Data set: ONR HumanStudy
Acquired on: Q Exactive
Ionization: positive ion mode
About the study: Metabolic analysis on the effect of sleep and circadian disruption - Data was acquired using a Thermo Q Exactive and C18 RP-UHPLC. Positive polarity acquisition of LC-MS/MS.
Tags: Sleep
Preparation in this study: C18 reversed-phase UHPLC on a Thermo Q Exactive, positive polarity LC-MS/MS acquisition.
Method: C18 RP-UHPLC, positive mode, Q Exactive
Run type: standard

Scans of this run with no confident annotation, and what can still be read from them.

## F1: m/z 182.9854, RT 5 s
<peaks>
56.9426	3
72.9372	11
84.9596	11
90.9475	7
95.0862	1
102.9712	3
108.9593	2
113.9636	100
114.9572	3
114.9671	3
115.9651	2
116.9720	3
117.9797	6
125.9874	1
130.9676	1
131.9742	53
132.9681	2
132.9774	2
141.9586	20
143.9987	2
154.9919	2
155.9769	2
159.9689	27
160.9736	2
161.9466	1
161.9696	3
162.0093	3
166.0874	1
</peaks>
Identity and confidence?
Likely inorganic or metal-containing ion.

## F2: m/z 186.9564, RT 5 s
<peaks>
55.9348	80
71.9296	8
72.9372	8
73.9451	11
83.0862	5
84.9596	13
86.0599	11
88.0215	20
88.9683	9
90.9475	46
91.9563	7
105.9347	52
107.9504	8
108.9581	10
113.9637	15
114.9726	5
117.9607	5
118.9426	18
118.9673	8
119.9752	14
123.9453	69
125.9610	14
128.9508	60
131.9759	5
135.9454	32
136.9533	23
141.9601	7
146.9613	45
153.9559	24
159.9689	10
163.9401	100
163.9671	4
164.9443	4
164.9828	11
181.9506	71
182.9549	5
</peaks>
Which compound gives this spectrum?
Likely inorganic or metal-containing ion.

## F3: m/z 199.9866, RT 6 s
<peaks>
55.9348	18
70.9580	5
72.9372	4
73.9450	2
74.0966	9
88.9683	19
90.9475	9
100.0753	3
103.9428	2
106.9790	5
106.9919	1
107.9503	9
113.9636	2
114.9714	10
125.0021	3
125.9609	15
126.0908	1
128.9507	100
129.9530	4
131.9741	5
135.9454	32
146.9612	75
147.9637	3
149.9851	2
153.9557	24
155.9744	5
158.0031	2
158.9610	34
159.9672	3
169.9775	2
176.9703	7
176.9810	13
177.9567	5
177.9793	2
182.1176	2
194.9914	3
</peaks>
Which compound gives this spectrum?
Likely inorganic or metal-containing ion.

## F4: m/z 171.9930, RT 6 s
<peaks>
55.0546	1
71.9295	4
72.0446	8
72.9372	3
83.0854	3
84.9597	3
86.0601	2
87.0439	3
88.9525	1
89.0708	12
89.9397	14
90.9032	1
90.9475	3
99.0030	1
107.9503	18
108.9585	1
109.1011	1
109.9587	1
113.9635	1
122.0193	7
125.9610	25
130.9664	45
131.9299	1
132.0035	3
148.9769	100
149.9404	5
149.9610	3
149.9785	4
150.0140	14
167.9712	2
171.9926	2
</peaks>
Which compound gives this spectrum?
Likely inorganic or metal-containing ion.

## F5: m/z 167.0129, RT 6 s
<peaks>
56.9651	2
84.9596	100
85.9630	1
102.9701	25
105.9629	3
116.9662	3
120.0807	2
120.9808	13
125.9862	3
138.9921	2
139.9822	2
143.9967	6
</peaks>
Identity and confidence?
Likely inorganic or metal-containing ion.

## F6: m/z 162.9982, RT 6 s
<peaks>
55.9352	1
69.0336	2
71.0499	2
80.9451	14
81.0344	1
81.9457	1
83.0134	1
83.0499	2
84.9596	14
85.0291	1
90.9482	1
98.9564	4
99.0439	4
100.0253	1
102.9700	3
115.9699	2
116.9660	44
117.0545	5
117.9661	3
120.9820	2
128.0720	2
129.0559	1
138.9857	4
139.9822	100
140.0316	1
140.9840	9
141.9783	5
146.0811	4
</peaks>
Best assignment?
Likely inorganic or metal-containing ion.

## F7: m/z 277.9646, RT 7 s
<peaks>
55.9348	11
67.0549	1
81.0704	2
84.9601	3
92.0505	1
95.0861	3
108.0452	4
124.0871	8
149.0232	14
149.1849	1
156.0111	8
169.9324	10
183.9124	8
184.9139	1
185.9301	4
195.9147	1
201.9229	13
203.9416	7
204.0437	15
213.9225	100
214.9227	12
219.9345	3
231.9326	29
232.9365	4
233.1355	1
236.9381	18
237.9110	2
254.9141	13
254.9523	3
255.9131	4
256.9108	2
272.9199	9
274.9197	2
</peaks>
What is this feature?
Likely inorganic or metal-containing ion.

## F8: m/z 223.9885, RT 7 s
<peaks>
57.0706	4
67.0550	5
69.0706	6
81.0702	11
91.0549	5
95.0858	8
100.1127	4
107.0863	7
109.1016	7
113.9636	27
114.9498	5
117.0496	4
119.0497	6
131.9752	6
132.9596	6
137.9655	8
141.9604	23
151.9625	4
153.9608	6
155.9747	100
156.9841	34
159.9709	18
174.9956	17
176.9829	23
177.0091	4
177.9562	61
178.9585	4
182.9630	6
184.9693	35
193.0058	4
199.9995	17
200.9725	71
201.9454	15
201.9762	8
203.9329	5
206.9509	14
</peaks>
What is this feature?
Likely inorganic or metal-containing ion.

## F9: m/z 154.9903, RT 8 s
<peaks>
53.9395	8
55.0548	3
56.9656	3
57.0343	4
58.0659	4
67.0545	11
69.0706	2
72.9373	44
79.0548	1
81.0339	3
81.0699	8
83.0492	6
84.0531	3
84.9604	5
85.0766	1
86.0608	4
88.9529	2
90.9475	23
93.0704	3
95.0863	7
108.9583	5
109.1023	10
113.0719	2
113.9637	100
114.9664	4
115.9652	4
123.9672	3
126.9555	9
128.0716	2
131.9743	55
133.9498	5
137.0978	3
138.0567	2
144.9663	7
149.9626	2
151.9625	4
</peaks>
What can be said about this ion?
Likely inorganic or metal-containing ion.

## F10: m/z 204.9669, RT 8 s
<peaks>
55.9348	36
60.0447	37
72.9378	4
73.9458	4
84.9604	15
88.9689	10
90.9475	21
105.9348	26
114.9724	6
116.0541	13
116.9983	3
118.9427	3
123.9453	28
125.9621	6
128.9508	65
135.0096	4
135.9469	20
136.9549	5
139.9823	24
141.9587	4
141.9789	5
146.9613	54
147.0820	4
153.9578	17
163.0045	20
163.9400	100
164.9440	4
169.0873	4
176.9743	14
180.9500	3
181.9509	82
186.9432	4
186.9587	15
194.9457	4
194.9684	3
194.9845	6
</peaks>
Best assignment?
Likely inorganic or metal-containing ion.

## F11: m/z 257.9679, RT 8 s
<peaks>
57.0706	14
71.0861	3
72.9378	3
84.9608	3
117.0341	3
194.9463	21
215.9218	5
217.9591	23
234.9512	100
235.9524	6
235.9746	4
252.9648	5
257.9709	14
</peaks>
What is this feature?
Likely inorganic or metal-containing ion.

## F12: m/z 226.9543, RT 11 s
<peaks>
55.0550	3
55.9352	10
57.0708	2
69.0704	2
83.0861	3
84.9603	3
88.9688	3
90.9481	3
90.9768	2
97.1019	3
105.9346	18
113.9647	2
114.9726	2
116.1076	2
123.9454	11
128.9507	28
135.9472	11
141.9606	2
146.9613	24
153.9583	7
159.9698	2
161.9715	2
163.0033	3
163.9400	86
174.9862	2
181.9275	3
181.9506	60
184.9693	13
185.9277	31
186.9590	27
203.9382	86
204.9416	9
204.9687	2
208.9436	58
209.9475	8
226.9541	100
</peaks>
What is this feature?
Likely inorganic or metal-containing ion.

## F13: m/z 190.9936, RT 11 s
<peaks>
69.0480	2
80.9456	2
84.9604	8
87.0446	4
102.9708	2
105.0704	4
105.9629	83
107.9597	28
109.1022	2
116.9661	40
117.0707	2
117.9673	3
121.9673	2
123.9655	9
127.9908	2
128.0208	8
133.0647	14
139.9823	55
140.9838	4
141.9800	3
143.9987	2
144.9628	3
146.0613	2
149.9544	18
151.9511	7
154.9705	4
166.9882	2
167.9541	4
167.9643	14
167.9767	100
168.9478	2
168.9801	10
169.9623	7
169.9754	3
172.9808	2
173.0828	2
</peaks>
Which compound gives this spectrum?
Likely inorganic or metal-containing ion.

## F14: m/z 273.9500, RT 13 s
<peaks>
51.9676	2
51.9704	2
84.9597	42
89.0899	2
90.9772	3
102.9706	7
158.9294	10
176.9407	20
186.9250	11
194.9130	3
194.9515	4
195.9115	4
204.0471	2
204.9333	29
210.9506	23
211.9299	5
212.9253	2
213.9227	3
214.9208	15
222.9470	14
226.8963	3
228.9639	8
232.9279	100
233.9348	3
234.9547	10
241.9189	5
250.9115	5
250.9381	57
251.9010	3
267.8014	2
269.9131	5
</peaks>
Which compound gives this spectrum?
Likely inorganic or metal-containing ion.

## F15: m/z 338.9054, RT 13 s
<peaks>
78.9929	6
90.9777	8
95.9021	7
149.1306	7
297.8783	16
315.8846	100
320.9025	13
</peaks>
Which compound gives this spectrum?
Likely inorganic or metal-containing ion.

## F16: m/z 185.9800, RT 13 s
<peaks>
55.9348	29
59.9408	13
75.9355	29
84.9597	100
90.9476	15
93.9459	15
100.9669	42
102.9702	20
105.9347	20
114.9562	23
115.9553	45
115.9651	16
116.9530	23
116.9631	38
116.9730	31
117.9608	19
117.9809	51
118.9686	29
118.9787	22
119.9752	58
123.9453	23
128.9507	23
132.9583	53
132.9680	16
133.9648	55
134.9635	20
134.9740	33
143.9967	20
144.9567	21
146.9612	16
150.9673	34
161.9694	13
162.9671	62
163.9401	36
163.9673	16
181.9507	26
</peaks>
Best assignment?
Likely inorganic or metal-containing ion.
